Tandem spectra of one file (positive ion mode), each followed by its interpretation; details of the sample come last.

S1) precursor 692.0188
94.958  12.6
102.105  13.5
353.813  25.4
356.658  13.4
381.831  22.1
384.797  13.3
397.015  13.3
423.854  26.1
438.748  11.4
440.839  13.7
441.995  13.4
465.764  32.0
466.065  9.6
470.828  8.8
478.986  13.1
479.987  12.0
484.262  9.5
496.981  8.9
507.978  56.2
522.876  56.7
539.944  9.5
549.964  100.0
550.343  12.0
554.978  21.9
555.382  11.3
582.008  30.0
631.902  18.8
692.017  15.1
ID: Reads as inorganic or metal-containing ion. Observed at 3205 s.

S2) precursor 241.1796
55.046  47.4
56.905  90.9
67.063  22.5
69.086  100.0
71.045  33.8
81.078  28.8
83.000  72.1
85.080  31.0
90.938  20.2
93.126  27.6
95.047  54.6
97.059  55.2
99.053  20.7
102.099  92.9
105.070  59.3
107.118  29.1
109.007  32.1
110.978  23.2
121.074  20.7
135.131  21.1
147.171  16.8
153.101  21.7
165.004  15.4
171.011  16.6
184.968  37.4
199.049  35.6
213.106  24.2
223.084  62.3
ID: No formula scored well. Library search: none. Observed at 3202 s.

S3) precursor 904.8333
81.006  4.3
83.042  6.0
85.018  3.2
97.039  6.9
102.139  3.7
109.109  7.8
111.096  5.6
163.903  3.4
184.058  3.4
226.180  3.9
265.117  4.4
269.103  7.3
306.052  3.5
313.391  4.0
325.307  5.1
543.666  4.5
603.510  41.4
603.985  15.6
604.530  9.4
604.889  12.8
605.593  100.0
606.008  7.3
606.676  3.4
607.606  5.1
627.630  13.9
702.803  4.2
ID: Tentative composition C57H110NO6+. Observed at 3200 s.

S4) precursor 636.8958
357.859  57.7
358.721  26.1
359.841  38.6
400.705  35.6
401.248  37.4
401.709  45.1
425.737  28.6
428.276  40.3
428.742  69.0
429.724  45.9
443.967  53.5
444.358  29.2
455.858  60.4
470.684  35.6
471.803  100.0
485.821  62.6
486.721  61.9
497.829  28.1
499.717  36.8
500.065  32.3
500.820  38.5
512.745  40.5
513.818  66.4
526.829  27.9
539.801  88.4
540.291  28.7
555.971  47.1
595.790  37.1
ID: Reads as inorganic or metal-containing ion. Observed at 3205 s.

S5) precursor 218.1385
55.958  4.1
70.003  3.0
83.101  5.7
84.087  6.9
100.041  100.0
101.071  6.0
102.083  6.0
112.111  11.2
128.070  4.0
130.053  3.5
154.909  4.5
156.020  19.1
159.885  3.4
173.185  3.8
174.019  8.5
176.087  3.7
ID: Tentative composition C10H20NO4+. Some main peaks are unassigned, so the spectrum may be mixed. Observed at 3203 s.

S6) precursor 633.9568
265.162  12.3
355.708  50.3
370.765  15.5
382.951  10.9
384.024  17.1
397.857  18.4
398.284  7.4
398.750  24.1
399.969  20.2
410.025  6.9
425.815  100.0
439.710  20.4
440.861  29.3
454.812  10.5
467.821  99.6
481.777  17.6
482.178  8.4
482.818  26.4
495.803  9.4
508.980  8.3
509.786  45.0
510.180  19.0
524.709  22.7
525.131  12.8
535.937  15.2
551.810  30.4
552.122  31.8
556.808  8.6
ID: Reads as inorganic or metal-containing ion. Observed at 3204 s.

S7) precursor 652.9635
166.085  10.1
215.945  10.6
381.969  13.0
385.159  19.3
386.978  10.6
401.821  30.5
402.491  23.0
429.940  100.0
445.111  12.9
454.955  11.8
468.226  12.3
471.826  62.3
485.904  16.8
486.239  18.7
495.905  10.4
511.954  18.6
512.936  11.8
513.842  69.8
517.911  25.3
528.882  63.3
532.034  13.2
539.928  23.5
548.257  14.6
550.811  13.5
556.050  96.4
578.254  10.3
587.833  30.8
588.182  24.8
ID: Reads as inorganic or metal-containing ion. Observed at 3201 s.

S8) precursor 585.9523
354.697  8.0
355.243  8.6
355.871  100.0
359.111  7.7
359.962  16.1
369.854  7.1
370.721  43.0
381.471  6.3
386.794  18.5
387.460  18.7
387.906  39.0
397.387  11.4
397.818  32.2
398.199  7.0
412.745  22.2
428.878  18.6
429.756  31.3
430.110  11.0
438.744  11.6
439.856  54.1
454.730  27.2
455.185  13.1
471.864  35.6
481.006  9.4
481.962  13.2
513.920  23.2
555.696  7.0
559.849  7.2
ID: Reads as inorganic or metal-containing ion. Observed at 3205 s.

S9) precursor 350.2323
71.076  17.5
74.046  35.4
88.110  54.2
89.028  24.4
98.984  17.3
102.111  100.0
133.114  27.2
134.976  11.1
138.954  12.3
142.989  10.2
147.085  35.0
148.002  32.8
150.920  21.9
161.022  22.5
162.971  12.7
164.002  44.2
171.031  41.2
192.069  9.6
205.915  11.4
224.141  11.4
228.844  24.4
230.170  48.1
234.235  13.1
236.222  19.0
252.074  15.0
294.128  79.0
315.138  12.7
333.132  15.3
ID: Tentative composition C20H32NO4+. Some main peaks are unassigned, so the spectrum may be mixed. Observed at 3201 s.

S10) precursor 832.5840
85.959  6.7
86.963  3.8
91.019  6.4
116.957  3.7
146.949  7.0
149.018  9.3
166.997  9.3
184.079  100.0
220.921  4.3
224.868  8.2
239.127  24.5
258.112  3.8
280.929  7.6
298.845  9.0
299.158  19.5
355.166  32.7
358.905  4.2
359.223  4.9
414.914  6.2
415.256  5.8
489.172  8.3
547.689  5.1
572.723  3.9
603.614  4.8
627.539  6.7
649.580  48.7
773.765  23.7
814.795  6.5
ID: Tentative composition C48H83NO8P+. A better scan would help confirm this. Observed at 3205 s.

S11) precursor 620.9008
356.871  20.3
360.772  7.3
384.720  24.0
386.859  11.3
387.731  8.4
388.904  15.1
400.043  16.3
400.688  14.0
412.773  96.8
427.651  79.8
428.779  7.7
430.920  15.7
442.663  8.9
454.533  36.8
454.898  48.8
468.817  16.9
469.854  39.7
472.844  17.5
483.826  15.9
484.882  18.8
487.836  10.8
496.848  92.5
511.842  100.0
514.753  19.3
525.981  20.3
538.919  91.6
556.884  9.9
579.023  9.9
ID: Reads as inorganic or metal-containing ion. Observed at 3203 s.

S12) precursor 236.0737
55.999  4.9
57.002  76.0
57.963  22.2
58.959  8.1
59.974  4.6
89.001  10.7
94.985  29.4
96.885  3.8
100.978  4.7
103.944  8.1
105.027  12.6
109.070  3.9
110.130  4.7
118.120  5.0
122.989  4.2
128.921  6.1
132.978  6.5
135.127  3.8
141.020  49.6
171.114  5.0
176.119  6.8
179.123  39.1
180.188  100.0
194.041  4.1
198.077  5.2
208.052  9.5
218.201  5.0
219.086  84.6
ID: Tentative composition C12H14NO2S+. A better scan would help confirm this. Observed at 3204 s.

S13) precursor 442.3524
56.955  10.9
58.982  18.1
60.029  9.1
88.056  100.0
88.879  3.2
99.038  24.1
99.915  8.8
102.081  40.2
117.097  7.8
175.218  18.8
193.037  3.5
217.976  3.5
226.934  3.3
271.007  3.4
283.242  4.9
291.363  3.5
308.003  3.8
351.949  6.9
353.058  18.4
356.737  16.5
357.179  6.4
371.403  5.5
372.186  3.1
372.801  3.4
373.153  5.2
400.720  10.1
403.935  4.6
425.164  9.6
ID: Tentative composition C25H48NO5+. A better scan would help confirm this. Some main peaks are unassigned, so the spectrum may be mixed. Observed at 3201 s.

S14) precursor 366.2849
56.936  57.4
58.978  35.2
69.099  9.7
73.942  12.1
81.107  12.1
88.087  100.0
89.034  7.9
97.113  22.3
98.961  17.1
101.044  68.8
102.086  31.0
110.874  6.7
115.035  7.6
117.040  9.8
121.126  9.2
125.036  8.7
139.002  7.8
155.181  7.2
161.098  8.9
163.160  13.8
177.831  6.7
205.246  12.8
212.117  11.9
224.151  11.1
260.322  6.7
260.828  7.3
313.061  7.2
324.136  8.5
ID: No formula scored well. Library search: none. Observed at 3200 s.

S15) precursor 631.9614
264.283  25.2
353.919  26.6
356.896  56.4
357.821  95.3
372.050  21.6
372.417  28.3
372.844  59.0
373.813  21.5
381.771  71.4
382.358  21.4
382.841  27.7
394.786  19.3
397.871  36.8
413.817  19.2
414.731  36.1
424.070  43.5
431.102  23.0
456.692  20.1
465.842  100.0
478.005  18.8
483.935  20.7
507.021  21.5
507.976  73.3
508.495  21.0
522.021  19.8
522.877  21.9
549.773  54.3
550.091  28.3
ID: Reads as inorganic or metal-containing ion. Observed at 3205 s.

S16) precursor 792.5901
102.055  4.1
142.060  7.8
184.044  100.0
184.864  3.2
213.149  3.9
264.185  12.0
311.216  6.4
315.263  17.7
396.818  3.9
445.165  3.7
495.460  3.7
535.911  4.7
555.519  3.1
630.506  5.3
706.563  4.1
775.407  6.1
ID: Tentative composition C46H83NO7P+. Observed at 3202 s.

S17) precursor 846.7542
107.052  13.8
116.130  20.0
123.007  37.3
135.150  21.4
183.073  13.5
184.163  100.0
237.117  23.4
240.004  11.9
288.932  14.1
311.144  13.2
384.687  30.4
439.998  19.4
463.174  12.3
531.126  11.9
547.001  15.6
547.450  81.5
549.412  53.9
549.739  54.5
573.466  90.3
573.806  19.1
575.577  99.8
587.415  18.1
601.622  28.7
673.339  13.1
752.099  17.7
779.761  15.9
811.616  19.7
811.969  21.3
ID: Tentative composition C53H100NO6+. Some main peaks are unassigned, so the spectrum may be mixed. Observed at 3202 s.

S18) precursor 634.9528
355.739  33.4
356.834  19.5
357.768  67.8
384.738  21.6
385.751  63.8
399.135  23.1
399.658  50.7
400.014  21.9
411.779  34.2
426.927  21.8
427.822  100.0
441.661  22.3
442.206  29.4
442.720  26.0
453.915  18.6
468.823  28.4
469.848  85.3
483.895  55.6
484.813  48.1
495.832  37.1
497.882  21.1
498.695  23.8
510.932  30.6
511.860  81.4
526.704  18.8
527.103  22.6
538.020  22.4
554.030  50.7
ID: Reads as inorganic or metal-containing ion. Observed at 3204 s.

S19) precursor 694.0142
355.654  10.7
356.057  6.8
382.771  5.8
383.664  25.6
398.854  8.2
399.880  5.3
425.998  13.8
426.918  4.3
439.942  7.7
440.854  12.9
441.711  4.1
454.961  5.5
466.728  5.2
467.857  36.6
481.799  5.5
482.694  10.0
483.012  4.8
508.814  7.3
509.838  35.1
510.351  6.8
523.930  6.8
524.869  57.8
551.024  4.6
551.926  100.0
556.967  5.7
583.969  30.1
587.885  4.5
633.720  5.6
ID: Reads as inorganic or metal-containing ion. Observed at 3201 s.

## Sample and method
Organism or sample type: Homo sapiens
Mass spectrometer: Orbitrap Eclipse
Study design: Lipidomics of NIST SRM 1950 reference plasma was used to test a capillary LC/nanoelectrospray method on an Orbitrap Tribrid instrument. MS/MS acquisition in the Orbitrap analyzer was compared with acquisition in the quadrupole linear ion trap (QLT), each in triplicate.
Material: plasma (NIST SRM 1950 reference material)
Method: MS/MS in quadrupole linear ion trap
Project: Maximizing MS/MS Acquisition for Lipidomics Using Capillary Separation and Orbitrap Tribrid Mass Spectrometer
